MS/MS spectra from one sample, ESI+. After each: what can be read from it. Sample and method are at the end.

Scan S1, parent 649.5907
95.085, 102 C7H11+
109.101, 73 C8H13+
121.101, 51 C9H13+
123.117, 56 C9H15+
135.117, 57 C10H15+
137.133, 36 C10H17+
147.117, 34 C11H15+
149.133, 56 C11H17+
161.133, 35 C12H17+
163.148, 44 C12H19+
193.195, 33 C14H25+
301.289, 61 C22H37+
307.264, 40 C20H35O2+
313.289, 45 C23H37+
319.263, 101 C21H35O2+
321.279, 78 C21H37O2+
327.305, 45 C24H39+
329.321, 46 C24H41+
333.279, 111 C22H37O2+
335.295, 35 C22H39O2+
341.320, 54 C25H41+
347.295, 74 C23H39O2+
361.311, 132 C24H41O2+
373.311, 116 C25H41O2+
387.326, 73 C26H43O2+
415.357, 36 C28H47O2+
441.373, 78 C30H49O2+
649.593, 999 C45H77O2+ (precursor)
-> Best ion formula, uncertain: C45H77O2+. Confidence 0.77. RT = 28.4 min

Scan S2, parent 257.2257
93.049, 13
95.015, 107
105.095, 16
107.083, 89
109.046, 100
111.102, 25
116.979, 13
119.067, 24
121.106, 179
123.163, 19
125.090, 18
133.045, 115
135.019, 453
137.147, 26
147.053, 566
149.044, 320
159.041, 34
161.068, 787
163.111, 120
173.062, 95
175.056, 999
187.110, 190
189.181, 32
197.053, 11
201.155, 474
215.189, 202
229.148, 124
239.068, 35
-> Composition C19H29+; not identified further. This scan alone may not settle the call. Much of the strong signal is not assigned to this ion. RT = 28.4 min

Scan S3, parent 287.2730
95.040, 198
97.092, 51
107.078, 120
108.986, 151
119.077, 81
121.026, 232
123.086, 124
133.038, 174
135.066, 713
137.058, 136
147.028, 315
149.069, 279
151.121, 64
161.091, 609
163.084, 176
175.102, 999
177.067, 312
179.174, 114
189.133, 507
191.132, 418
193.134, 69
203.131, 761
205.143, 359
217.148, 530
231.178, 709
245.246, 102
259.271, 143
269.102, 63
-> Composition C21H35+; not identified further. This scan alone may not settle the call. Much of the strong signal is not assigned to this ion. RT = 28.4 min

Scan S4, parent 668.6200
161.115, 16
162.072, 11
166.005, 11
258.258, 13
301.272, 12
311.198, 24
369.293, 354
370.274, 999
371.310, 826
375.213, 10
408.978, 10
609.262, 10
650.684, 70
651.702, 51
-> Best ion formula, uncertain: C41H82NO5+. This scan alone may not settle the call. Much of the strong signal is not assigned to this ion. RT = 28.5 min

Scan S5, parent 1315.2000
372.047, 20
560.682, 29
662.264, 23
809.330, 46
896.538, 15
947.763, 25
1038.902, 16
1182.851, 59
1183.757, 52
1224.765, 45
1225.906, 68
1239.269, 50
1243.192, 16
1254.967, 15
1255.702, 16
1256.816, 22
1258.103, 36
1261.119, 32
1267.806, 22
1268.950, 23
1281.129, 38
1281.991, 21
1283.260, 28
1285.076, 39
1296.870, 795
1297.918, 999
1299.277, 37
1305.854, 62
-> Best ion formula, uncertain: C90H156NO4+. Another ion of the same compound would help confirm this. Much of the strong signal is not assigned to this ion. RT = 28.5 min

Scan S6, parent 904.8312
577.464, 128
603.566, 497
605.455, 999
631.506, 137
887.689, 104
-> Best ion formula, uncertain: C57H110NO6+. Much of the strong signal is not assigned to this ion. RT = 28.5 min

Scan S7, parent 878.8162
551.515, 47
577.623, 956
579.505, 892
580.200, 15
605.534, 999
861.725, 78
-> Best ion formula, uncertain: C55H108NO6+. This scan alone may not settle the call. RT = 28.5 min

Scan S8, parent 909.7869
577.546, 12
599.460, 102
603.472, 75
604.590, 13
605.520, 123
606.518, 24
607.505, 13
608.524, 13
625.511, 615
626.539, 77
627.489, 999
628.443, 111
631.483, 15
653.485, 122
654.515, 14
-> Composition C57H106NaO6+; not identified further. This scan alone may not settle the call. RT = 28.5 min

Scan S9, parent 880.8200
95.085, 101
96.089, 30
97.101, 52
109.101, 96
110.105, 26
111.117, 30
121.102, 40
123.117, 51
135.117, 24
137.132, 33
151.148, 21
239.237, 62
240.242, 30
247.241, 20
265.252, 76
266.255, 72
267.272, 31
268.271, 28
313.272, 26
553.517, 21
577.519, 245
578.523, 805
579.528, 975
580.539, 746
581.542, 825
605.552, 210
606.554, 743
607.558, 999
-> Best ion formula, uncertain: C55H108NO6+. The selected precursor is its M+2 isotope peak. RT = 28.6 min

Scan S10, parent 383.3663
95.085, 42 C7H11+
97.101, 24 C7H13+
109.101, 62 C8H13+
111.117, 20 C8H15+
121.101, 29 C9H13+
123.117, 33 C9H15+
133.101, 19 C10H13+
135.117, 105 C10H15+
137.133, 18 C10H17+
147.117, 131 C11H15+
149.133, 58 C11H17+
161.133, 132 C12H17+
163.148, 30 C12H19+
175.148, 65 C13H19+
189.164, 49 C14H21+
201.164, 24 C15H21+
203.180, 48 C15H23+
215.180, 49 C16H23+
217.195, 26 C16H25+
229.195, 33 C17H25+
243.211, 54 C18H27+
247.242, 32 C18H31+
257.227, 52 C19H29+
261.258, 22 C19H33+
273.258, 45 C20H33+
287.274, 26 C21H35+ (loss of C7H12)
301.290, 36 C22H37+ (loss of C6H10)
383.367, 999 C28H47+ (precursor)
-> Composition C28H47+; not identified further. Likely class: Steroids and steroid derivatives. Confidence 1.00. RT = 28.6 min.
Candidates, with the chance of each: Campesterol, CC(C)C(C)CCC(C)C1CCC2C3CC=C4CC(O)CCC4(C)C3CCC12C as [M+H-H2O]+, p=0.30; 6alpha-hydroxycampestanol, CC(C)C(C)CCC(C)C1CCC2C3CC(O)C4CC(O)CCC4(C)C3CCC12C as [M+H-2H2O]+, p=0.04; none of these, p=0.66

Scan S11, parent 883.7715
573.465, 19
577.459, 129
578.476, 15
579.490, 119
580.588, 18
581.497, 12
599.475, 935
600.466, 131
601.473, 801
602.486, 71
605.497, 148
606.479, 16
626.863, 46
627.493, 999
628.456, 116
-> Best ion formula, uncertain: C55H104NaO6+. This scan alone may not settle the call. Much of the strong signal is not assigned to this ion. RT = 28.6 min

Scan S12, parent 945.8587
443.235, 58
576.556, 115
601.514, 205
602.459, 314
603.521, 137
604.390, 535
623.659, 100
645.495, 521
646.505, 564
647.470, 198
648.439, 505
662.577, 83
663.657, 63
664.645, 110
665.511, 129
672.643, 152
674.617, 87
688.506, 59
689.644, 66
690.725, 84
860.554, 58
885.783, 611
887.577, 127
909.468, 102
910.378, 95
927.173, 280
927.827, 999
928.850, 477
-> Best ion formula, uncertain: C59H113N2O6+. Another ion of the same compound would help confirm this. RT = 28.6 min

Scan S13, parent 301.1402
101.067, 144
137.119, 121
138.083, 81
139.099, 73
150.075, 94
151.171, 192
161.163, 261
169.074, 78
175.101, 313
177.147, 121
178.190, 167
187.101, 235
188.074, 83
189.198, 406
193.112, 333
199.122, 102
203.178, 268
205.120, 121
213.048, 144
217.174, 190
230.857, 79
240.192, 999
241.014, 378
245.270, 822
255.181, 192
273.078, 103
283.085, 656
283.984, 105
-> Best ion formula, uncertain: C16H22NaO4+. This scan alone may not settle the call. Much of the strong signal is not assigned to this ion. RT = 28.6 min

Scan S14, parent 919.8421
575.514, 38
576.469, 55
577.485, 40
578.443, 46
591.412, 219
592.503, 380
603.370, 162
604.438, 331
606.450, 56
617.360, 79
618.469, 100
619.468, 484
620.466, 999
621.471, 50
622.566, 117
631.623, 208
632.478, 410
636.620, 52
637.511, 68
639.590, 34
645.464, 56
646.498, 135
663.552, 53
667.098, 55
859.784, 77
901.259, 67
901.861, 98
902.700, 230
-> Best ion formula, uncertain: C57H111N2O6+. Another ion of the same compound would help confirm this. Much of the strong signal is not assigned to this ion. RT = 28.7 min

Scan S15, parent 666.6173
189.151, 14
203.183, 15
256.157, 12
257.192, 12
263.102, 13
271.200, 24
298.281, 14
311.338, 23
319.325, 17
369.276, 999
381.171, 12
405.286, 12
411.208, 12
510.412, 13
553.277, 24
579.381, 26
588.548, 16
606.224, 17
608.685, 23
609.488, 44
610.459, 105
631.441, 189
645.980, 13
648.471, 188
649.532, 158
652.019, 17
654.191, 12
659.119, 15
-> Composition C45H80NO2+; not identified further. This scan alone may not settle the call. RT = 28.7 min

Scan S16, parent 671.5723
95.085, 18
109.101, 18
111.117, 10
121.101, 11
133.102, 10
135.117, 27
147.117, 42 C11H15+
149.133, 20
161.133, 42 C12H17+
163.148, 10
175.148, 25
189.164, 11
203.179, 16
215.178, 11
233.227, 10
243.212, 14
257.227, 10
273.259, 9
303.229, 896 C18H32NaO2+
369.352, 140 C27H45+
671.574, 999 C45H76NaO2+ (precursor)
-> Tentatively the lipid CE 18:2 (C45H76O2, [M+Na]+). Confidence 0.58. RT = 28.8 min

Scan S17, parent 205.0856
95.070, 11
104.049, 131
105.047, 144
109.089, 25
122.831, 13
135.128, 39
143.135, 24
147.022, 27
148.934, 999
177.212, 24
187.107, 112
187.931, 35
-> Composition C12H13O3+; not identified further. This scan alone may not settle the call. Much of the strong signal is not assigned to this ion. RT = 28.8 min

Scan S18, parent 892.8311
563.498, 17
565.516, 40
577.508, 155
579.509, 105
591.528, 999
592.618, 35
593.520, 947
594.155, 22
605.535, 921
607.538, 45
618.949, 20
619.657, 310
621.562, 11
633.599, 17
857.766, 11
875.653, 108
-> Composition C56H110NO6+; not identified further. This scan alone may not settle the call. RT = 28.9 min

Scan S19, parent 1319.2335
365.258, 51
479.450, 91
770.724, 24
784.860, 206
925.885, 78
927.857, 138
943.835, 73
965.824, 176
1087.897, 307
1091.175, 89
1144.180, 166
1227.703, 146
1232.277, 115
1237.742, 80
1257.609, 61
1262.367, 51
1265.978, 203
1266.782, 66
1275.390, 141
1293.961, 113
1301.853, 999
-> Composition C90H160NO4+; not identified further. Another ion of the same compound would help confirm this. Much of the strong signal is not assigned to this ion. RT = 29.0 min

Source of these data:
Organism: Homo sapiens
Acquired on: LTQ Velos ETD
Sample: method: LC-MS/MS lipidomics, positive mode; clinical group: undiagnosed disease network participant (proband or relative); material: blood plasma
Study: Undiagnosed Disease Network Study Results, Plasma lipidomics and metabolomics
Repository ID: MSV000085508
